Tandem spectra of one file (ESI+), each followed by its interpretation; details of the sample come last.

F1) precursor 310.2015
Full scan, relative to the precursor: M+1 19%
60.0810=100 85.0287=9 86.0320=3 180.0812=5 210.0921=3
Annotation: A weak lead: CAR 10:3, C17H27NO4, [M+H]+. A better scan would help confirm this. It comes off at 536 s. Energy setting: 35.
Assigned peaks: 60.0810 C3H10N+; 85.0287 C4H5O2+

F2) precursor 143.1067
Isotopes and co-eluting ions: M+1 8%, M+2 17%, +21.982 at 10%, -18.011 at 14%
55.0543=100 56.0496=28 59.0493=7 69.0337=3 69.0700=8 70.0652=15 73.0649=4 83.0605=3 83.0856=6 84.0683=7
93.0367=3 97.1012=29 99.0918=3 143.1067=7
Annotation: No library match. No confident formula. Mass differences fit CH2O2 to 97.1012. By mass alone: 97.1012 C7H13+, 83.0856 C6H11+, 70.0652 C4H8N+, 69.0700 C5H9+, 59.0493 C3H7O+, 55.0543 C4H7+. It comes off at 534 s. Energy setting: 35.

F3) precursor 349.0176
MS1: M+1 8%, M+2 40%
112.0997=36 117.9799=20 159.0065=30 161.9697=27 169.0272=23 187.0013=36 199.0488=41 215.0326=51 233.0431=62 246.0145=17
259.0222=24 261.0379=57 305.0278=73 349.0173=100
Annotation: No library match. No confident formula. Mass differences fit CO2 to 305.0278. It comes off at 534 s. Energy setting: 35.

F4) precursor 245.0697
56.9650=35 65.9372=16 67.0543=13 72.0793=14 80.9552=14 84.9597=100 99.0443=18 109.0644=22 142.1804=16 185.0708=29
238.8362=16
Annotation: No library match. No confident formula. By mass alone: 109.0644 C7H9O+, 99.0443 C5H7O2+, 67.0543 C5H7+. It comes off at 535 s. Energy setting: 35.

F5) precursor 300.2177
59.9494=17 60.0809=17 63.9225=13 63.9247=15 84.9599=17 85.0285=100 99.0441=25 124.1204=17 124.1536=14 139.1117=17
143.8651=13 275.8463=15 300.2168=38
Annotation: Tentative composition C16H30NO4+. It comes off at 540 s. Energy setting: 35.
Assigned peaks: 60.0809 C3H10N+; 85.0285 C4H5O2+; 99.0441 C5H7O2+; 139.1117 C9H15O+; 300.2168 precursor

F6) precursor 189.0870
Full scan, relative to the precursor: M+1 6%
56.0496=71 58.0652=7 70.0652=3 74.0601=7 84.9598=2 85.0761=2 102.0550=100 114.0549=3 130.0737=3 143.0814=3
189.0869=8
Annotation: [M+H]+ of C7H12N2O4; best candidate, uncertain: 2-[3-(carboxymethyl)imidazolidin-1-yl]acetic acid, O=C(O)CN1CCN(CC(=O)O)C1. Likely class: Carboxylic acids and derivatives. It comes off at 540 s. Energy setting: 35.
Assigned peaks: 56.0496 C3H6N+; 58.0652 C3H8N+; 74.0601 C3H8NO+; 102.0550 C4H8NO2+ (C3H5NO2 lost); 189.0869 precursor
Candidates for C7H12N2O4 [M+H]+, with the chance of each: 2-[3-(carboxymethyl)imidazolidin-1-yl]acetic acid, O=C(O)CN1CCN(CC(=O)O)C1 (0.62); other (0.38)

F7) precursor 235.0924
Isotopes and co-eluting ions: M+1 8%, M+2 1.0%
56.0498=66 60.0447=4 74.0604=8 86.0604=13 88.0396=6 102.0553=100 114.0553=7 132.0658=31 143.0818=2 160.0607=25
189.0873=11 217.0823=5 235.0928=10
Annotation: Likely Ethylenediaminetriacetic acid, O=C(O)CNCCN(CC(=O)O)CC(=O)O (C8H14N2O6, [M+H]+). It comes off at 529 s. Energy setting: 35.
Assigned peaks: 56.0498 C3H6N+; 74.0604 C3H8NO+; 86.0604 C4H8NO+; 88.0396 C3H6NO2+; 102.0553 C4H8NO2+; 114.0553 C5H8NO2+; 132.0658 C5H10NO3+; 160.0607 C6H10NO4+ (C2H5NO2 lost); 189.0873 C7H13N2O4+ (CH2O2 lost); 217.0823 C8H13N2O5+ (H2O lost); 235.0928 precursor
Candidates for C8H14N2O6 [M+H]+, with the chance of each: Ethylenediaminetriacetic acid, O=C(O)CNCCN(CC(=O)O)CC(=O)O (0.71); other (0.29)

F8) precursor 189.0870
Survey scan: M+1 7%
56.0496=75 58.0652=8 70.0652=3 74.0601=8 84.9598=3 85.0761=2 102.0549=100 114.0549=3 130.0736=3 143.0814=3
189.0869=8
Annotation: [M+H]+ of C7H12N2O4; best candidate, uncertain: 2-[3-(carboxymethyl)imidazolidin-1-yl]acetic acid, O=C(O)CN1CCN(CC(=O)O)C1. It comes off at 537 s. Energy setting: 35.
Assigned peaks: 56.0496 C3H6N+; 58.0652 C3H8N+; 74.0601 C3H8NO+; 102.0549 C4H8NO2+ (C3H5NO2 lost); 189.0869 precursor
Candidates for C7H12N2O4 [M+H]+, with the chance of each: 2-[3-(carboxymethyl)imidazolidin-1-yl]acetic acid, O=C(O)CN1CCN(CC(=O)O)C1 (0.62); other (0.38)

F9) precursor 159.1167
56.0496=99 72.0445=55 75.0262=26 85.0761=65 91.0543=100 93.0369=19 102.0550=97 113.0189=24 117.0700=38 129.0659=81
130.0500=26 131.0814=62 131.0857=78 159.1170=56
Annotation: Tentative composition C12H15+. The call may need more than this one scan. Some main peaks are unassigned, so the spectrum may be mixed. The spectrum may be mixed. It comes off at 539 s. Energy setting: 35.

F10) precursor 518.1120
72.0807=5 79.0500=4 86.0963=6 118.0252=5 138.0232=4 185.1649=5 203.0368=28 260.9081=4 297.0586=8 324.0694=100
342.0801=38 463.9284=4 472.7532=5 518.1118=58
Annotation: Tentatively 1-hydroxymidazolam beta-glucuronide, O=C(O)C1OC(OCc2ncc3n2-c2ccc(Cl)cc2C(c2ccccc2F)=NC3)C(O)C(O)C1O or a related isomer (C24H21ClFN3O7, [M+H]+). Likely class: Benzodiazepines. It comes off at 537 s. Energy setting: 35.
Assigned peaks: 72.0807 C4H10N+; 86.0963 C5H12N+; 138.0232 C3H6ClFN3+; 203.0368 C11H8ClN2+; 297.0586 C17H11ClFN2+; 324.0694 C18H12ClFN3+; 342.0801 C18H14ClFN3O+; 518.1118 precursor
Candidates for C24H21ClFN3O7 [M+H]+, with the chance of each: 1-hydroxymidazolam beta-glucuronide, O=C(O)C1OC(OCc2ncc3n2-c2ccc(Cl)cc2C(c2ccccc2F)=NC3)C(O)C(O)C1O (0.58); O=C(O)C1OC(OCc2cnc3n2-c2ccc(Cl)cc2C(c2ccccc2F)=NC3)C(O)C(O)C1O (0.08); 4-hydroxymidazolam beta-glucuronide, Cc1ncc2n1-c1ccc(Cl)cc1C(c1ccccc1F)=NC2OC1OC(C(=O)O)C(O)C(O)C1O (0.07); other (0.27)

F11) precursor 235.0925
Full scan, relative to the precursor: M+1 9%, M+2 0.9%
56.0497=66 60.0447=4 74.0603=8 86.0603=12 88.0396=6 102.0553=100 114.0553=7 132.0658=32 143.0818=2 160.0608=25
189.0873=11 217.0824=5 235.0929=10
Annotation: Likely Ethylenediaminetriacetic acid, O=C(O)CNCCN(CC(=O)O)CC(=O)O (C8H14N2O6, [M+H]+). Likely class: Carboxylic acids and derivatives. It comes off at 543 s. Energy setting: 35.
Assigned peaks: 56.0497 C3H6N+; 74.0603 C3H8NO+; 86.0603 C4H8NO+; 88.0396 C3H6NO2+; 102.0553 C4H8NO2+; 114.0553 C5H8NO2+; 132.0658 C5H10NO3+; 160.0608 C6H10NO4+ (C2H5NO2 lost); 189.0873 C7H13N2O4+ (CH2O2 lost); 217.0824 C8H13N2O5+ (H2O lost); 235.0929 precursor
Candidates for C8H14N2O6 [M+H]+, with the chance of each: Ethylenediaminetriacetic acid, O=C(O)CNCCN(CC(=O)O)CC(=O)O (0.71); other (0.29)

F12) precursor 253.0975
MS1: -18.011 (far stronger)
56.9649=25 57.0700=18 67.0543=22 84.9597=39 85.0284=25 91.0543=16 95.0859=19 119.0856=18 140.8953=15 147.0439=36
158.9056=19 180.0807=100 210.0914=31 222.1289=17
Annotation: [M+H]+ of C15H12N2O2; best candidate, uncertain: Oxcarbazepine, NC(=O)N1c2ccccc2CC(=O)c2ccccc21. Likely class: Benzazepines. A better scan would help confirm this. It comes off at 542 s. Energy setting: 35.
Assigned peaks: 67.0543 C5H7+; 85.0284 C4H5O2+; 91.0543 C7H7+; 147.0439 C9H7O2+; 180.0807 C13H10N+ (C2H3NO2 lost); 210.0914 C14H12NO+ (HNCO lost)
Candidates for C15H12N2O2 [M+H]+, with the chance of each: Oxcarbazepine, NC(=O)N1c2ccccc2CC(=O)c2ccccc21 (0.57); Carbamazepine-10,11-epoxide, NC(=O)N1c2ccccc2C2OC2c2ccccc21 (0.17); other (0.26)

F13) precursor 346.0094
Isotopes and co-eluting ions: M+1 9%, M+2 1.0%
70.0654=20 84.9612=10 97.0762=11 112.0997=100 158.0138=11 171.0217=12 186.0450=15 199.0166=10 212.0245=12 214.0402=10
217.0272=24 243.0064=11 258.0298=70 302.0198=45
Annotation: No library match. No confident formula. Mass differences fit CO2 to 302.0198. By mass alone: 97.0762 C5H9N2+, 70.0654 C4H8N+. It comes off at 533 s. Energy setting: 35.

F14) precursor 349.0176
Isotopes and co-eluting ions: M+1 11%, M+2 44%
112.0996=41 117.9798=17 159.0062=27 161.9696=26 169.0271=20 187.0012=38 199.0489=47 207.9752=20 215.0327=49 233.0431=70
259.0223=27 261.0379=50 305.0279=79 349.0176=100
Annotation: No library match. No confident formula. Mass differences fit CO2 to 305.0279. It comes off at 530 s. Energy setting: 35.

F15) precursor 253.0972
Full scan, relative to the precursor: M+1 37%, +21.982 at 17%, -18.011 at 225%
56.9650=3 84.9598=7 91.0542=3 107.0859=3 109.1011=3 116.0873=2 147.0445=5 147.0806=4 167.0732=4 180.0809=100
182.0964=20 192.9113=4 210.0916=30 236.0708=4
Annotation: [M+H]+ of C15H12N2O2; best candidate, uncertain: Oxcarbazepine, NC(=O)N1c2ccccc2CC(=O)c2ccccc21. Likely class: Benzazepines. It comes off at 539 s. Energy setting: 35.
Assigned peaks: 147.0445 C9H7O2+; 180.0809 C13H10N+ (C2H3NO2 lost); 182.0964 C13H12N+ (C2HNO2 lost); 210.0916 C14H12NO+ (HNCO lost)
Candidates for C15H12N2O2 [M+H]+, with the chance of each: Oxcarbazepine, NC(=O)N1c2ccccc2CC(=O)c2ccccc21 (0.59); Carbamazepine-10,11-epoxide, NC(=O)N1c2ccccc2C2OC2c2ccccc21 (0.19); other (0.22)

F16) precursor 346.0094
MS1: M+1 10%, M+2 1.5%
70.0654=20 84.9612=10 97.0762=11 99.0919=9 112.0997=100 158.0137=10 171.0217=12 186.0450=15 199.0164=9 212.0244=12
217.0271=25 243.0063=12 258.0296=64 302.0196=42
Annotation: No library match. No confident formula. Mass differences fit CO2 to 302.0196. By mass alone: 99.0919 C5H11N2+, 97.0762 C5H9N2+, 70.0654 C4H8N+. It comes off at 540 s. Energy setting: 35.

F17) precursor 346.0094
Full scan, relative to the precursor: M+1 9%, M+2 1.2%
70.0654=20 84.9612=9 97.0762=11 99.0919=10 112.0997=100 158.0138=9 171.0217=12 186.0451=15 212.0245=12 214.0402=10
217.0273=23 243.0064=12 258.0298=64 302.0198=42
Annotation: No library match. No confident formula. Mass differences fit CO2 to 302.0198. By mass alone: 99.0919 C5H11N2+, 97.0762 C5H9N2+, 70.0654 C4H8N+. It comes off at 537 s. Energy setting: 35.

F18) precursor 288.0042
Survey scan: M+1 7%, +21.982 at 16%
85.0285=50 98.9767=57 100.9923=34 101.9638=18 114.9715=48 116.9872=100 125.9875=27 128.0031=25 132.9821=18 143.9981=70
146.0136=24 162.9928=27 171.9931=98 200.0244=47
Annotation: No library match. No confident formula. By mass alone: 85.0285 C4H5O2+. It comes off at 531 s. Energy setting: 35.

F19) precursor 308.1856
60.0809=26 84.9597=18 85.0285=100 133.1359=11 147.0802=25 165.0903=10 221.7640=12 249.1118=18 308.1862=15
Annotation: Ion C17H26NO4+, likely [M+H]+ of C17H25NO4; structure open. It comes off at 529 s. Energy setting: 35.
Assigned peaks: 60.0809 C3H10N+; 85.0285 C4H5O2+; 147.0802 C10H11O+; 165.0903 C10H13O2+; 249.1118 C14H17O4+ (C3H9N lost); 308.1862 precursor
Candidates for C17H25NO4 [M+H]+, with the chance of each: CC(C)c1ccc(C(=O)OC(CC(=O)[O-])C[N+](C)(C)C)cc1 (in silico) (0.13); CCCc1ccc(C(=O)OC(CC(=O)[O-])C[N+](C)(C)C)cc1 (in silico) (0.04); other (0.83)

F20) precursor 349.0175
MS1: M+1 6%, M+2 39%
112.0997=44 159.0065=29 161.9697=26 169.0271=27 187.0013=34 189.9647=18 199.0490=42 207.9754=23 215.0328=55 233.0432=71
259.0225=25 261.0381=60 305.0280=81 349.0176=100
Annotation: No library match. No confident formula. Mass differences fit CO2 to 305.0280. It comes off at 542 s. Energy setting: 35.

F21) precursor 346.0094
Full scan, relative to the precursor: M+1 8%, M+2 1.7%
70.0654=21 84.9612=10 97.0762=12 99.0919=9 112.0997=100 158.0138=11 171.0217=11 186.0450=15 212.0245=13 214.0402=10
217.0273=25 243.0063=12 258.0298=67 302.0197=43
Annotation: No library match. No confident formula. Mass differences fit CO2 to 302.0197. By mass alone: 99.0919 C5H11N2+, 97.0762 C5H9N2+, 70.0654 C4H8N+. It comes off at 530 s. Energy setting: 35.

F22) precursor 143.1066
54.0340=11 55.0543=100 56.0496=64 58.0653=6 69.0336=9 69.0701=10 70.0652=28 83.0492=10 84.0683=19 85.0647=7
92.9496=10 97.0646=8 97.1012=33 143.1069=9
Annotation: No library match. No confident formula. Mass differences fit CH2O2 to 97.1012. By mass alone: 97.1012 C7H13+, 97.0646 C6H9O+, 85.0647 C5H9O+, 83.0492 C5H7O+, 70.0652 C4H8N+, 69.0701 C5H9+, 69.0336 C4H5O+, 55.0543 C4H7+. The spectrum may be mixed. It comes off at 537 s. Energy setting: 35.

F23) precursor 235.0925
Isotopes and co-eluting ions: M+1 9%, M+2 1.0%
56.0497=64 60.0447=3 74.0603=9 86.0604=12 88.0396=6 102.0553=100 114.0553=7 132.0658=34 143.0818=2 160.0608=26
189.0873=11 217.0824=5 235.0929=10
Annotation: Likely Ethylenediaminetriacetic acid, O=C(O)CNCCN(CC(=O)O)CC(=O)O (C8H14N2O6, [M+H]+). Likely class: Carboxylic acids and derivatives. It comes off at 536 s. Energy setting: 35.
Assigned peaks: 56.0497 C3H6N+; 74.0603 C3H8NO+; 86.0604 C4H8NO+; 88.0396 C3H6NO2+; 102.0553 C4H8NO2+; 114.0553 C5H8NO2+; 132.0658 C5H10NO3+; 160.0608 C6H10NO4+ (C2H5NO2 lost); 189.0873 C7H13N2O4+ (CH2O2 lost); 217.0824 C8H13N2O5+ (H2O lost); 235.0929 precursor
Candidates for C8H14N2O6 [M+H]+, with the chance of each: Ethylenediaminetriacetic acid, O=C(O)CNCCN(CC(=O)O)CC(=O)O (0.71); other (0.29)

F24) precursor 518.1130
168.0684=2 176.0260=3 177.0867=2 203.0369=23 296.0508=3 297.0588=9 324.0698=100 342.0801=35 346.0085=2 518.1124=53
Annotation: Tentatively 1-hydroxymidazolam beta-glucuronide, O=C(O)C1OC(OCc2ncc3n2-c2ccc(Cl)cc2C(c2ccccc2F)=NC3)C(O)C(O)C1O or a related isomer (C24H21ClFN3O7, [M+H]+). Likely class: Benzodiazepines. It comes off at 540 s. Energy setting: 35.
Assigned peaks: 203.0369 C11H8ClN2+; 297.0588 C17H11ClFN2+; 324.0698 C18H12ClFN3+; 342.0801 C18H14ClFN3O+; 518.1124 precursor
Candidates for C24H21ClFN3O7 [M+H]+, with the chance of each: 1-hydroxymidazolam beta-glucuronide, O=C(O)C1OC(OCc2ncc3n2-c2ccc(Cl)cc2C(c2ccccc2F)=NC3)C(O)C(O)C1O (0.61); O=C(O)C1OC(OCc2cnc3n2-c2ccc(Cl)cc2C(c2ccccc2F)=NC3)C(O)C(O)C1O (0.08); 4-hydroxymidazolam beta-glucuronide, Cc1ncc2n1-c1ccc(Cl)cc1C(c1ccccc1F)=NC2OC1OC(C(=O)O)C(O)C(O)C1O (0.07); other (0.24)

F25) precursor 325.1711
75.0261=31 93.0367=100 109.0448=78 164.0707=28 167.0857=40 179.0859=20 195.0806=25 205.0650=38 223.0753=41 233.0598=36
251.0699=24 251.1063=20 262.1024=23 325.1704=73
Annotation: The ion is C20H22FN2O+. Some main peaks are unassigned, so the spectrum may be mixed. It comes off at 530 s. Energy setting: 35.

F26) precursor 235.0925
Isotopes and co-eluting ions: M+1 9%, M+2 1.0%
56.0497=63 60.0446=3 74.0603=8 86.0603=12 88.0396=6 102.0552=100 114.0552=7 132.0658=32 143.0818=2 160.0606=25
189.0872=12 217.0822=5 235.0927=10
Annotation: Likely Ethylenediaminetriacetic acid, O=C(O)CNCCN(CC(=O)O)CC(=O)O (C8H14N2O6, [M+H]+). Likely class: Carboxylic acids and derivatives. It comes off at 539 s. Energy setting: 35.
Assigned peaks: 56.0497 C3H6N+; 74.0603 C3H8NO+; 86.0603 C4H8NO+; 88.0396 C3H6NO2+; 102.0552 C4H8NO2+; 114.0552 C5H8NO2+; 132.0658 C5H10NO3+; 160.0606 C6H10NO4+ (C2H5NO2 lost); 189.0872 C7H13N2O4+ (CH2O2 lost); 217.0822 C8H13N2O5+ (H2O lost); 235.0927 precursor
Candidates for C8H14N2O6 [M+H]+, with the chance of each: Ethylenediaminetriacetic acid, O=C(O)CNCCN(CC(=O)O)CC(=O)O (0.71); other (0.29)

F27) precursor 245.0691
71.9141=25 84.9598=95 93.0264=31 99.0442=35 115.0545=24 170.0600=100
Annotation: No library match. No confident formula. By mass alone: 115.0545 C9H7+, 99.0442 C5H7O2+. It comes off at 538 s. Energy setting: 35.

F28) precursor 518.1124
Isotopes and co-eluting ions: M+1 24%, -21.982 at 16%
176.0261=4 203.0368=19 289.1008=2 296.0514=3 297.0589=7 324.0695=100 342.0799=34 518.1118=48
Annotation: Tentatively 1-hydroxymidazolam beta-glucuronide, O=C(O)C1OC(OCc2ncc3n2-c2ccc(Cl)cc2C(c2ccccc2F)=NC3)C(O)C(O)C1O or a related isomer (C24H21ClFN3O7, [M+H]+). Likely class: Benzodiazepines. It comes off at 542 s. Energy setting: 35.
Assigned peaks: 203.0368 C11H8ClN2+; 297.0589 C17H11ClFN2+; 324.0695 C18H12ClFN3+; 518.1118 precursor
Candidates for C24H21ClFN3O7 [M+H]+, with the chance of each: 1-hydroxymidazolam beta-glucuronide, O=C(O)C1OC(OCc2ncc3n2-c2ccc(Cl)cc2C(c2ccccc2F)=NC3)C(O)C(O)C1O (0.62); O=C(O)C1OC(OCc2cnc3n2-c2ccc(Cl)cc2C(c2ccccc2F)=NC3)C(O)C(O)C1O (0.08); 4-hydroxymidazolam beta-glucuronide, Cc1ncc2n1-c1ccc(Cl)cc1C(c1ccccc1F)=NC2OC1OC(C(=O)O)C(O)C(O)C1O (0.07); other (0.23)

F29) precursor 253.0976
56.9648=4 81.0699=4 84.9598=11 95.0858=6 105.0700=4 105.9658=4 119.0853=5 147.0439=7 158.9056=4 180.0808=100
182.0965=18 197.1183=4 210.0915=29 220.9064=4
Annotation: [M+H]+ of C15H12N2O2; best candidate, uncertain: Oxcarbazepine, NC(=O)N1c2ccccc2CC(=O)c2ccccc21. Likely class: Benzazepines. The spectrum may be mixed. It comes off at 532 s. Energy setting: 35.
Assigned peaks: 147.0439 C9H7O2+; 180.0808 C13H10N+ (C2H3NO2 lost); 182.0965 C13H12N+ (C2HNO2 lost); 210.0915 C14H12NO+ (HNCO lost)
Candidates for C15H12N2O2 [M+H]+, with the chance of each: Oxcarbazepine, NC(=O)N1c2ccccc2CC(=O)c2ccccc21 (0.58); Carbamazepine-10,11-epoxide, NC(=O)N1c2ccccc2C2OC2c2ccccc21 (0.19); other (0.23)

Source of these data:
Mass spectrometer: Thermo Orbitrap ID-X tribrid
Study design: Plasma metabolomics of adult COVID-19 patients to find metabolite changes linked to disease severity (non-severe outpatients versus severe hospitalized patients).
Run details: run type: pooled QC; material: Blood (plasma); chromatography: Reversed phase; Thermo Accucore C18 (100 2.1mm, 2.6um)
Dataset: Metabolomics of COVID patients
